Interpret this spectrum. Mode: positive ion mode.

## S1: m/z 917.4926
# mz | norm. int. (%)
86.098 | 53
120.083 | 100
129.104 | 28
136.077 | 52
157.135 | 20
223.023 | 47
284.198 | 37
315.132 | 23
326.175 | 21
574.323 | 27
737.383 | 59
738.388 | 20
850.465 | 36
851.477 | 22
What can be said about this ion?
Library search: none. No formula scored well. Small ions: 120.083 C8H10N+. Possible markers: 120.083 (phenylalanine immonium). Elutes at 5.2 min.

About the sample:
Species: Mus musculus
Mass spectrometer: impact
Preparation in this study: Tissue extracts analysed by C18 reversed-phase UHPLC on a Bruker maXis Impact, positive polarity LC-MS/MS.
Sample: method: C18 RP-UHPLC positive maXis Impact; material: cervix; treatment: Trichomonas colonization
